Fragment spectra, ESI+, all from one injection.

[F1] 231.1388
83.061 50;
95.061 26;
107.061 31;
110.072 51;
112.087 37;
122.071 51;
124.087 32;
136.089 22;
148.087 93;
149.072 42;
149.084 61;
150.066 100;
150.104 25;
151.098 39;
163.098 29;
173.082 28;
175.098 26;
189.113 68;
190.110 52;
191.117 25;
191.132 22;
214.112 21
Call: Losses from the precursor: NH3 to 214.112. Fragments with one fitting formula: 124.087 C6H10N3+, 112.087 C5H10N3+, 95.061 C5H7N2+, 83.061 C4H7N2+. It comes off at 7.2 min.

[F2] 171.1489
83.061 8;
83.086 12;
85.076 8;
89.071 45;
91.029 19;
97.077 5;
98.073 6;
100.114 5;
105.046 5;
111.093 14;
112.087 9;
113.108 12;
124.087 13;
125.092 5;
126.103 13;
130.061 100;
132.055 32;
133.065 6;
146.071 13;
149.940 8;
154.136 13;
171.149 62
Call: Tentative composition C9H19N2O+. This scan alone may not settle the call. It comes off at 7.2 min.

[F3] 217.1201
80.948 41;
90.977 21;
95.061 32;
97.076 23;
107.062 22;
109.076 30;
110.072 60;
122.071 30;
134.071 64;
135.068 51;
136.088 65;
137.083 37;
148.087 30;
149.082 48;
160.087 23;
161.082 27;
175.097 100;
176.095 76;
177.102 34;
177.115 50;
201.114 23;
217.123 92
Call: Fragments with one fitting formula: 160.087 C9H10N3+, 148.087 C8H10N3+, 134.071 C7H8N3+, 122.071 C6H8N3+, 110.072 C5H8N3+, 109.076 C6H9N2+, 97.076 C5H9N2+, 95.061 C5H7N2+. It comes off at 7.2 min.

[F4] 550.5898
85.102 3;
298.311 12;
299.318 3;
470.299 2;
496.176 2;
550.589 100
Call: Tentative formulas, best first: C37H76NO+, score 0.18. It comes off at 7.3 min.

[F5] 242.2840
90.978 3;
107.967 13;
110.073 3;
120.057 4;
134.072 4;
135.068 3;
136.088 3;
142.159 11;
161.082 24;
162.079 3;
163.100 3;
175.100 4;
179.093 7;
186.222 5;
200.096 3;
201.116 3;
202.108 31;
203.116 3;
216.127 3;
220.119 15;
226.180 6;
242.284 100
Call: Tentative composition C16H36N+. It comes off at 7.3 min.

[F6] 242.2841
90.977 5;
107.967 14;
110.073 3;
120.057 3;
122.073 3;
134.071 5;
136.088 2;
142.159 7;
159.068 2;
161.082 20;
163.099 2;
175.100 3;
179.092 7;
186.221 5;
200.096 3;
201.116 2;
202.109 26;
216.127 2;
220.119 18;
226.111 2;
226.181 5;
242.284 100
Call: Tentative composition C16H36N+. It comes off at 7.4 min.

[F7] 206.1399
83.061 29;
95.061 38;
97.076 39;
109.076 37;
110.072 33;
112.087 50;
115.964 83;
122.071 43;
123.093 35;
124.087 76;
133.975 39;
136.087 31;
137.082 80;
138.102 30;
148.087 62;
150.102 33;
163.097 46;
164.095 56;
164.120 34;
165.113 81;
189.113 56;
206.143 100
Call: Losses from the precursor: NH3 to 189.113. Fragments with one fitting formula: 150.102 C8H12N3+, 148.087 C8H10N3+, 138.102 C7H12N3+, 136.087 C7H10N3+, 124.087 C6H10N3+, 122.071 C6H8N3+, 112.087 C5H10N3+, 110.072 C5H8N3+, 109.076 C6H9N2+, 97.076 C5H9N2+, 95.061 C5H7N2+, 83.061 C4H7N2+. It comes off at 7.2 min.

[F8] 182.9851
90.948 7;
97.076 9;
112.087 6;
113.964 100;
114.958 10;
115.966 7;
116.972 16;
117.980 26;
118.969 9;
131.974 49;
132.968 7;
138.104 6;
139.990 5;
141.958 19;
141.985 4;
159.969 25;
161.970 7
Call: Reads as inorganic or metal-containing ion. It comes off at 7.4 min.

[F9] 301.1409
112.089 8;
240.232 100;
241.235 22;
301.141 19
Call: Ion formula C16H22NaO4+; adduct and structure open. Another ion of the same compound would help confirm this. Some main peaks are unassigned, so the spectrum may be mixed. It comes off at 7.3 min.

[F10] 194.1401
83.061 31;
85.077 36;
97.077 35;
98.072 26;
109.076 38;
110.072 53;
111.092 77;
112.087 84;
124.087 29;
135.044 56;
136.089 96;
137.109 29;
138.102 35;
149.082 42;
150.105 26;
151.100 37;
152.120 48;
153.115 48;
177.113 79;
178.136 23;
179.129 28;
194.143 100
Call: Losses from the precursor: NH3 to 177.113, C2H7N to 149.082. Fragments with one fitting formula: 138.102 C7H12N3+, 124.087 C6H10N3+, 112.087 C5H10N3+, 111.092 C6H11N2+, 109.076 C6H9N2+, 97.077 C5H9N2+, 85.077 C4H9N2+, 83.061 C4H7N2+. It comes off at 7.3 min.

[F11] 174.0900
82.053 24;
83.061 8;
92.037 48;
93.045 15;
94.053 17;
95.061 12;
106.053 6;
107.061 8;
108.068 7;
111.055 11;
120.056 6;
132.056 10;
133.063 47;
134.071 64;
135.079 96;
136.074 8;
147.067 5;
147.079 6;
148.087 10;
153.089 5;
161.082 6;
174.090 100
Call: Fragments with one fitting formula: 147.067 C7H7N4+, 134.071 C7H8N3+, 132.056 C7H6N3+, 120.056 C6H6N3+, 107.061 C6H7N2+. It comes off at 7.2 min.

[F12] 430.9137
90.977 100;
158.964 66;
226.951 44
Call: Probably not a sample metabolite as such: salt cluster ion, C6H6O12Na7+. It comes off at 7.4 min.

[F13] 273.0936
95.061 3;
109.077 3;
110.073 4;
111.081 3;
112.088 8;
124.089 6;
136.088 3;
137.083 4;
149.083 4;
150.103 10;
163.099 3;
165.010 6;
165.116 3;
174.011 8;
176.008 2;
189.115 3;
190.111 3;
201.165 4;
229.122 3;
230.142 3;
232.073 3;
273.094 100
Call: Fragments with one fitting formula: 111.081 C7H11O+. It comes off at 7.3 min.

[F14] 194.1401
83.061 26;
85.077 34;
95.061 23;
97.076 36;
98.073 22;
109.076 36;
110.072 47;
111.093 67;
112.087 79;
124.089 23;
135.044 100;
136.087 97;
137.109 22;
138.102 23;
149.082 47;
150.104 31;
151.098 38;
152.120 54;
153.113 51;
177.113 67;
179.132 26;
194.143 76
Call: Losses from the precursor: NH3 to 177.113, C2H7N to 149.082. Fragments with one fitting formula: 153.113 C7H13N4+, 138.102 C7H12N3+, 136.087 C7H10N3+, 109.076 C6H9N2+, 97.076 C5H9N2+, 95.061 C5H7N2+, 85.077 C4H9N2+, 83.061 C4H7N2+. It comes off at 7.2 min.

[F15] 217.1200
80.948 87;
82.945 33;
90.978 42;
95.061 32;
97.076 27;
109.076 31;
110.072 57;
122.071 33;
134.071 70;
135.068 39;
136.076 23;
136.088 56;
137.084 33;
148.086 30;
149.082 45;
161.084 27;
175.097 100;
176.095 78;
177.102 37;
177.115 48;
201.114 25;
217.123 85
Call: Fragments with one fitting formula: 148.086 C8H10N3+, 134.071 C7H8N3+, 122.071 C6H8N3+, 110.072 C5H8N3+, 109.076 C6H9N2+, 97.076 C5H9N2+, 95.061 C5H7N2+. It comes off at 7.3 min.

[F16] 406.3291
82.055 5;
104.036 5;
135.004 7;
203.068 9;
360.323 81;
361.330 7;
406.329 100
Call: Tentative composition C23H45NNaO3+. This scan alone may not settle the call. It comes off at 7.4 min.
Peak formulas, by exact mass: 406.329: precursor | 360.323: C22H43NNaO+ (loss of CH2O2)
Chance of each structure for C23H45NO3 [M+Na]+: Serinolamide A, CCCCCCCCCCCCCC=CCCC(=O)N(C)C(CO)COC, p=0.19 | 11-(dodecanoylamino)undecanoic acid, CCCCCCCCCCCC(=O)NCCCCCCCCCCC(=O)O, p=0.03 | none of these, p=0.78

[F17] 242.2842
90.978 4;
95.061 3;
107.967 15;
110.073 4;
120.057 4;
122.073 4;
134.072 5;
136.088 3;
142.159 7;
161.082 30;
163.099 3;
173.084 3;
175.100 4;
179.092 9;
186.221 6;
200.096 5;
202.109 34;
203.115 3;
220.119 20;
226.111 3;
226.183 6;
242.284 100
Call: Tentative composition C16H36N+. It comes off at 7.2 min.

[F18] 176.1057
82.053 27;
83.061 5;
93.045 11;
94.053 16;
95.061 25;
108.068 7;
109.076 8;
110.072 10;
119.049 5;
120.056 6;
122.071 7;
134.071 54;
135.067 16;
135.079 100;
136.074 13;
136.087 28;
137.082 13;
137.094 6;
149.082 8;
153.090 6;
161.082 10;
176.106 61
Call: Fragments with one fitting formula: 136.087 C7H10N3+, 135.067 C6H7N4+, 134.071 C7H8N3+, 122.071 C6H8N3+, 120.056 C6H6N3+, 110.072 C5H8N3+, 109.076 C6H9N2+. It comes off at 7.2 min.

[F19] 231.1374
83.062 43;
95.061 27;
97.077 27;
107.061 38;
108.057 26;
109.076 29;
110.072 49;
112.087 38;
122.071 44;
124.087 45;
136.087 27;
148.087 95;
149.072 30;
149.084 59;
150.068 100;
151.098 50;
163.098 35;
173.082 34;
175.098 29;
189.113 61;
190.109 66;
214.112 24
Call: Losses from the precursor: NH3 to 214.112. Fragments with one fitting formula: 163.098 C8H11N4+, 136.087 C7H10N3+, 124.087 C6H10N3+, 112.087 C5H10N3+, 110.072 C5H8N3+, 109.076 C6H9N2+, 97.077 C5H9N2+, 95.061 C5H7N2+. It comes off at 7.4 min.

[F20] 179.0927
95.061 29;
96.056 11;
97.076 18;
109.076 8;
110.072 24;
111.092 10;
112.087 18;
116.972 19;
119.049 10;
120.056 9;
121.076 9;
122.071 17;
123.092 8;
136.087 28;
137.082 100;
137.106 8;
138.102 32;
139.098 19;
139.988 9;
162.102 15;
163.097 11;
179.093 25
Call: C8H11N4O+; most likely C8H10N4O as [M+H]+. No structure assigned. It comes off at 7.2 min.
Peak formulas, by exact mass: 179.093: precursor | 137.082: C6H9N4+ (loss of C2H2O) | 136.087: C7H10N3+ (loss of HNCO) | 123.092: C7H11N2+ (loss of CN2O) | 122.071: C6H8N3+ (loss of C2H3NO) | 121.076: C7H9N2+ (loss of CH2N2O) | 120.056: C6H6N3+ (loss of C2H5NO) | 112.087: C5H10N3+ (loss of C3HNO) | 111.092: C6H11N2+ (loss of C2N2O) | 110.072: C5H8N3+ (loss of C3H3NO) | 109.076: C6H9N2+ (loss of C2H2N2O) | 97.076: C5H9N2+ (loss of C3H2N2O) | 96.056: C4H6N3+ (loss of C4H5NO) | 95.061: C5H7N2+ (loss of C3H4N2O)

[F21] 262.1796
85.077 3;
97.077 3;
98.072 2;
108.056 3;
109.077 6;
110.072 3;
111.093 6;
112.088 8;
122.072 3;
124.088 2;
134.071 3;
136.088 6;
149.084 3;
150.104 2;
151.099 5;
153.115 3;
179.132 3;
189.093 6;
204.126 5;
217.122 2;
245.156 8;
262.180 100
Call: Tentative composition C16H24NO2+. It comes off at 7.2 min.
Peak formulas, by exact mass: 262.180: precursor | 217.122: C14H17O2+ (loss of C2H7N) | 151.099: C9H13NO+• | 150.104: C10H14O+• | 149.084: C9H11NO+• | 136.088: C9H12O+• | 122.072: C8H10O+• | 108.056: C7H8O+•

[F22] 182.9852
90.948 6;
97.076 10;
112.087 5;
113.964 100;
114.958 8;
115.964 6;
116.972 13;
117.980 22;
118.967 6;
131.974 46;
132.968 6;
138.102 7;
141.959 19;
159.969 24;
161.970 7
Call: Reads as inorganic or metal-containing ion. It comes off at 7.2 min.

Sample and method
Species: Homo sapiens
Acquired on: Q Exactive
Preparation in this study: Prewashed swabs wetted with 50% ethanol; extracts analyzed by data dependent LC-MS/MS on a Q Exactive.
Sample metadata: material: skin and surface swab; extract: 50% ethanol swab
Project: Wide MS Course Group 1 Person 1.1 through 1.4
